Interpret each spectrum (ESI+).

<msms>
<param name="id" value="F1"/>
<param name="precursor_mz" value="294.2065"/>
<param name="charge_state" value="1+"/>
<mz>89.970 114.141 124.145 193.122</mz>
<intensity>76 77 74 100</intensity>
<ion>"" "" "" "C12H17O2+"</ion>
</msms>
Tentative composition C17H28NO3+. Retention 1313 s. CE 30.

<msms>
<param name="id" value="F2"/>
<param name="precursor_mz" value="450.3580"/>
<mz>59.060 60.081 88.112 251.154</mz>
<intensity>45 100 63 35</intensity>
<ion>"" "C3H10N+" "C5H14N+" ""</ion>
</msms>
Tentative composition C27H48NO4+. A better scan would help confirm this. Retention 1313 s. CE 30.

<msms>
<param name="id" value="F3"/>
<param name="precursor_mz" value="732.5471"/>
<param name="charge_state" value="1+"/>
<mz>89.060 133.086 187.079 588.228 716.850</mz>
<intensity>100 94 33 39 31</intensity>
<ion>"C4H9O2+" "C6H13O3+" "" "" ""</ion>
</msms>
Ion C36H78NO13+, likely [M+NH4]+ of C36H74O13; structure open. Retention 1313 s. CE 30.
Possible structures for C36H74O13 [M+NH4]+ (probability): CCCCCCCCCCCCOCCOCCOCCOCCOCCOCCOCCOCCOCCOCCOCCOCCO: 26% | CCCCCCOCCOCCOCCOCCOCCOCCOCCOCCOCCOCCOCCOCCOCCCCCC: 4% | not listed: 70%

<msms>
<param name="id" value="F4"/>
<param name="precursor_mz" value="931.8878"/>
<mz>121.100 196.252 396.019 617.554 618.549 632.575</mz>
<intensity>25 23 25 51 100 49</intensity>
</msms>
Tentative composition C60H116NO5+. What was isolated is the M+1 isotope of that ion. The spectrum may be mixed. Retention 1314 s. CE 30.

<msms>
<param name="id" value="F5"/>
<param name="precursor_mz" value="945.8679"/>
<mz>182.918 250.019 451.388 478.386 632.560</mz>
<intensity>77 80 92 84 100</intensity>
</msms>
Tentative composition C60H114NO6+. What was isolated is the M+1 isotope of that ion. Retention 1314 s. CE 30.

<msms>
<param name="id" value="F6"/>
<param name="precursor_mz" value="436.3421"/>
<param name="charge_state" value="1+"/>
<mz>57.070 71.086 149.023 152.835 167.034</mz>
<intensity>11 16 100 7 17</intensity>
<ion>"C4H9+" "C5H11+" "C8H5O3+" "" "C8H7O4+"</ion>
</msms>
Ion C26H46NO4+, likely [M+NH4]+ of C26H42O4; structure open. Class: Benzene and substituted derivatives. Retention 1314 s. CE 30.
Possible structures for C26H42O4 [M+NH4]+ (probability): Dinonyl phthalate, CCCCCCCCCOC(=O)c1ccccc1C(=O)OCCCCCCCCC: 11% | Octyl decyl phthalate, CCCCCCCCCCOC(=O)c1ccccc1C(=O)OCCCCCCCC: 5% | 1-O-heptyl 2-O-undecyl benzene-1,2-dicarboxylate, CCCCCCCCCCCOC(=O)c1ccccc1C(=O)OCCCCCCC: 4% | bis(2-ethylheptyl) benzene-1,2-dicarboxylate, CCCCCC(CC)COC(=O)c1ccccc1C(=O)OCC(CC)CCCCC: 3% | not listed: 77%

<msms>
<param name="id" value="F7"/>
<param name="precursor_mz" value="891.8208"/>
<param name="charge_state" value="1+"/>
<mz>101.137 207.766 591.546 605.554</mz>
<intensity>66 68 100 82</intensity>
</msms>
Composition C56H108NO6+; not identified further. What was isolated is the M+1 isotope of that ion. Retention 1314 s. CE 30.

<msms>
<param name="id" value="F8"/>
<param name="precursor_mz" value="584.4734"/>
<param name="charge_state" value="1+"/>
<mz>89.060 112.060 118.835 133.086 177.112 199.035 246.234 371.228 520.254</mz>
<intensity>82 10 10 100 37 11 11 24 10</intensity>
<ion>"C4H9O2+" "" "" "C6H13O3+" "C8H17O4+" "" "C18H30+•" "" ""</ion>
</msms>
[M+NH4]+ of C30H62O9; a weak lead is CCCCCCCCCCCCCCOCCOCCOCCOCCOCCOCCOCCOCCO or something close to it. Class: Organooxygen compounds. Retention 1315 s. CE 30.
Possible structures for C30H62O9 [M+NH4]+ (probability): CCCCCCCCCCCCCCOCCOCCOCCOCCOCCOCCOCCOCCO: 59% | not listed: 41%

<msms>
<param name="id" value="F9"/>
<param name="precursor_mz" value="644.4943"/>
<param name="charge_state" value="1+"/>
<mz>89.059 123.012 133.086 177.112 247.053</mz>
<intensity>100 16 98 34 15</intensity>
<ion>"C4H9O2+" "" "C6H13O3+" "C8H17O4+" ""</ion>
</msms>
[M+NH4]+ of C32H66O11; a weak lead is CCCCCCCCCCCCOCCOCCOCCOCCOCCOCCOCCOCCOCCOCCO or something close to it. Class: Organooxygen compounds. Retention 1315 s. CE 30.
Possible structures for C32H66O11 [M+NH4]+ (probability): CCCCCCCCCCCCOCCOCCOCCOCCOCCOCCOCCOCCOCCOCCO: 52% | CCCCCCOCCOCCOCCOCCOCCOCCOCCOCCOCCOCCOCCCCCC: 9% | not listed: 39%

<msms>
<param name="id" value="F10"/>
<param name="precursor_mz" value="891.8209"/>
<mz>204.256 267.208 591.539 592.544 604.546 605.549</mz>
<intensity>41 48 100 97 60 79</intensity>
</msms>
Composition C56H108NO6+; not identified further. What was isolated is the M+1 isotope of that ion. Retention 1315 s. CE 30.

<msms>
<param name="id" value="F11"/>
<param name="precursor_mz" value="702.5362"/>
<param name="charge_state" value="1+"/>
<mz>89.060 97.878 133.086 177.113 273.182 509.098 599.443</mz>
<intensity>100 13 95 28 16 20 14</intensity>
<ion>"C4H9O2+" "" "C6H13O3+" "C8H17O4+" "" "" ""</ion>
</msms>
Tentative composition C35H76NO12+. A better scan would help confirm this. Retention 1315 s. CE 30.

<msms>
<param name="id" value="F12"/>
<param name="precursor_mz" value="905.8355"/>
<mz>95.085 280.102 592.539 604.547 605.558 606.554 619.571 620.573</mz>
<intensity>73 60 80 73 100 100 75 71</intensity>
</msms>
Tentative composition C57H110NO6+. What was isolated is the M+1 isotope of that ion. Retention 1315 s. CE 30.

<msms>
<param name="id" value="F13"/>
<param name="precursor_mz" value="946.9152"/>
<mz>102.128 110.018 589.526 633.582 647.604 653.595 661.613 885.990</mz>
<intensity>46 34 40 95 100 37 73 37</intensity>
<ion>"" "" "" "C41H77O4+" "" "" "C43H81O4+" ""</ion>
</msms>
Tentative composition C61H120NO5+. A better scan would help confirm this. The spectrum may be mixed. Retention 1315 s. CE 30.

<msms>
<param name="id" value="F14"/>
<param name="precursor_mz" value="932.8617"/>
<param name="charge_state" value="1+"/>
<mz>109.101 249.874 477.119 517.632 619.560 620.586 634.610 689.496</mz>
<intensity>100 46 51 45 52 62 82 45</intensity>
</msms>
Composition C59H114NO6+; not identified further. A better scan would help confirm this. The spectrum may be mixed. Retention 1315 s. CE 30.

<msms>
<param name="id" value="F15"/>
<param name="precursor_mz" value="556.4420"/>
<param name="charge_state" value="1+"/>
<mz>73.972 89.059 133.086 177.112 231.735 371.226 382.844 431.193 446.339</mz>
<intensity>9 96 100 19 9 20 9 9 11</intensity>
<ion>"" "C4H9O2+" "C6H13O3+" "C8H17O4+" "" "C16H35O9+" "" "" ""</ion>
</msms>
Likely Octaethylene glycol monododecyl ether, CCCCCCCCCCCCOCCOCCOCCOCCOCCOCCOCCOCCO or a close isomer (C28H58O9, [M+NH4]+). Class: Organooxygen compounds. Retention 1316 s. CE 30.
Possible structures for C28H58O9 [M+NH4]+ (probability): Octaethylene glycol monododecyl ether, CCCCCCCCCCCCOCCOCCOCCOCCOCCOCCOCCOCCO: 74% | not listed: 26%

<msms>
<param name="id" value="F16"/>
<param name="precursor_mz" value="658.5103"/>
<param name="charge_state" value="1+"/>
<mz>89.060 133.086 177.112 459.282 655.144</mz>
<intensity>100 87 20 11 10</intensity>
<ion>"C4H9O2+" "C6H13O3+" "C8H17O4+" "" ""</ion>
</msms>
Ion C33H72NO11+, likely [M+NH4]+ of C33H68O11; structure open. Class: Organooxygen compounds. Retention 1316 s. CE 30.
Possible structures for C33H68O11 [M+NH4]+ (probability): C13-Alcohol-10-ethoxylate, CCCCCCCCCCCCCOCCOCCOCCOCCOCCOCCOCCOCCOCCOCCO: 23% | CCCCCCCCCCCC(C)OCCOCCOCCOCCOCCOCCOCCOCCOCCOCCO: 20% | CC(C)CCCCCCCCCCOCCOCCOCCOCCOCCOCCOCCOCCOCCOCCO: 5% | not listed: 52%

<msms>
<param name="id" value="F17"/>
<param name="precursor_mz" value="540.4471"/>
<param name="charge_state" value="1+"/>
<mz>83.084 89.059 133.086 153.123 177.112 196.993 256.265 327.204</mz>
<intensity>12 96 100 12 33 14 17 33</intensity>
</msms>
[M+NH4]+ of C28H58O8; a weak lead is CCCCCCCCCCCCCCOCCOCCOCCOCCOCCOCCOCCO or something close to it. Class: Organooxygen compounds. Retention 1316 s. CE 30.
Possible structures for C28H58O8 [M+NH4]+ (probability): CCCCCCCCCCCCCCOCCOCCOCCOCCOCCOCCOCCO: 59% | not listed: 41%

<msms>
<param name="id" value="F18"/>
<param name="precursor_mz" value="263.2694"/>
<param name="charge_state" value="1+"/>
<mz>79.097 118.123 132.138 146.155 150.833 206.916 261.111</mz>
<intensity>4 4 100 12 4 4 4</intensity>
<ion>"" "C6H16NO+" "C7H18NO+" "C8H20NO+" "" "" ""</ion>
</msms>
Tentative composition C14H35N2O2+. A better scan would help confirm this. Retention 1316 s. CE 30.

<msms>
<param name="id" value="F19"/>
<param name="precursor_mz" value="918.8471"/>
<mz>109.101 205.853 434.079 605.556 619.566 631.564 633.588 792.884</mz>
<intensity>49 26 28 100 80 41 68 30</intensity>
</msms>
Composition C58H112NO6+; not identified further. The spectrum may be mixed. Retention 1316 s. CE 30.

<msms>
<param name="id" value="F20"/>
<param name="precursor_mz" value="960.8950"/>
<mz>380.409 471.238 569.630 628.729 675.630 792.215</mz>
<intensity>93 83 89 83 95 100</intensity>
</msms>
Tentative composition C61H118NO6+. The spectrum may be mixed. Retention 1316 s. CE 30.

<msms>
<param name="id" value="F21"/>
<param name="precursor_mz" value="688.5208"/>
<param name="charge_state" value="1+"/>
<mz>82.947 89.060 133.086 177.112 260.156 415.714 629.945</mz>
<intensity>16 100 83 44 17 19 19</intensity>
<ion>"" "C4H9O2+" "C6H13O3+" "C8H17O4+" "C20H20+•" "" ""</ion>
</msms>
[M+NH4]+ of C34H70O12; a weak lead is CCCCCCCCCCCCOCCOCCOCCOCCOCCOCCOCCOCCOCCOCCOCCO or something close to it. Class: Organooxygen compounds. Retention 1316 s. CE 30.
Possible structures for C34H70O12 [M+NH4]+ (probability): CCCCCCCCCCCCOCCOCCOCCOCCOCCOCCOCCOCCOCCOCCOCCO: 66% | not listed: 34%

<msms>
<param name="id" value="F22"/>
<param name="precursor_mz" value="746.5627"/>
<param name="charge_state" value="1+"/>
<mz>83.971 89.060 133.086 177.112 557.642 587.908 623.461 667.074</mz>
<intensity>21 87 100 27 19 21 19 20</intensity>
<ion>"" "C4H9O2+" "C6H13O3+" "C8H17O4+" "" "" "" ""</ion>
</msms>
Tentative composition C37H80NO13+. Retention 1316 s. CE 30.
Possible structures for C37H76O13 [M+NH4]+ (probability): CCCCCCCCCCCCCOCCOCCOCCOCCOCCOCCOCCOCCOCCOCCOCCOCCO: 31% | not listed: 69%

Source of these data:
Acquired on: Thermo Orbitrap ID-X Tribrid
Sample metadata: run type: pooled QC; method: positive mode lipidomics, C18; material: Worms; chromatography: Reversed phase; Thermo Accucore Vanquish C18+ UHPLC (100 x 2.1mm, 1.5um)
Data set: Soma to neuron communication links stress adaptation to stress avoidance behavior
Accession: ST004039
